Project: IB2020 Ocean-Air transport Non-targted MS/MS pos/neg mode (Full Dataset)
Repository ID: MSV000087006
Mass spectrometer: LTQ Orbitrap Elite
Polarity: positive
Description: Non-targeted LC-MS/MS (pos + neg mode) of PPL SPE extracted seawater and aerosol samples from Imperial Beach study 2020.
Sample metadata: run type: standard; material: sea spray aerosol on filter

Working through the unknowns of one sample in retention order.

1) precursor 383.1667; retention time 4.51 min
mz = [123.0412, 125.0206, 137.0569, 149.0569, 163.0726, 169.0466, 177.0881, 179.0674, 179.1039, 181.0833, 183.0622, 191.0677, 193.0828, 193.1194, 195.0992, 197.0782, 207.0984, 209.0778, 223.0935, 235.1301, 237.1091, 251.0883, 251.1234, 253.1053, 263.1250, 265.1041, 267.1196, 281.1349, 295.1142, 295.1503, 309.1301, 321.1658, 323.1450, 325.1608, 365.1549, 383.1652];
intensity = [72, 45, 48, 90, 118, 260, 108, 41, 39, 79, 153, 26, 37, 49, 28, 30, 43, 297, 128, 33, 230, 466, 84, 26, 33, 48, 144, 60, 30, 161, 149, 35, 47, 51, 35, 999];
Neutral losses: C2H4O2 to 323.1450, C5H8O4 to 251.1234, C6H10O4 to 237.1091. Fragment formulas: 251.0883 C11H16NaO5+, 237.1091 C11H18NaO4+, 209.0778 C9H14NaO4+, 169.0466 C6H10NaO4+. C17H28NaO8+; most likely C17H28O8 as [M+Na]+. No structure assigned.

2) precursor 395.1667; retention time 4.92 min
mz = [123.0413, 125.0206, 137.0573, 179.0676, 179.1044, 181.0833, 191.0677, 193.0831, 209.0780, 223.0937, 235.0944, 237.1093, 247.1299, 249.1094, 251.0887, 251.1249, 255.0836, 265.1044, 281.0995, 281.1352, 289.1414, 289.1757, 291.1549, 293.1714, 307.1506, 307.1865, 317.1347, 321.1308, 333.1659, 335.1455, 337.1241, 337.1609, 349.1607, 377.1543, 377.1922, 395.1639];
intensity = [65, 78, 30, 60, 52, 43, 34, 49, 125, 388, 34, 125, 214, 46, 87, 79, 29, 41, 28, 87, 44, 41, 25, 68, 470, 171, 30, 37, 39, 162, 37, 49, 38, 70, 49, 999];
Neutral losses: H2O to 377.1543, C2H4O2 to 335.1455. Assigned ions: 307.1506 C15H24NaO5+, 247.1299 C13H20NaO3+, 223.0937 C10H16NaO4+. C18H28NaO8+; most likely C18H28O8 as [M+Na]+. No structure assigned.

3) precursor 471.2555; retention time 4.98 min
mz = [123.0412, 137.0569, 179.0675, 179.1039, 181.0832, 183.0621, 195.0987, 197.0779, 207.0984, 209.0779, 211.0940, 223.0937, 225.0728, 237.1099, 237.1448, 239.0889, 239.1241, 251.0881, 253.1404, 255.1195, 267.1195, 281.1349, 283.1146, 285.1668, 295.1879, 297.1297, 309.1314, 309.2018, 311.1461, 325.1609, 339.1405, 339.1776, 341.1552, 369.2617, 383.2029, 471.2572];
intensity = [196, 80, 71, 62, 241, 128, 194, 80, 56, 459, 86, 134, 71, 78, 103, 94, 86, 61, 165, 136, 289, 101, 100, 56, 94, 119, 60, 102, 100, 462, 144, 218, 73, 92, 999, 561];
Neutral losses: C6H10O5 to 309.2018. Ranked ion formulas (unconfirmed): C22H40NaO9+ (score 0.15, explains 100%). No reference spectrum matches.
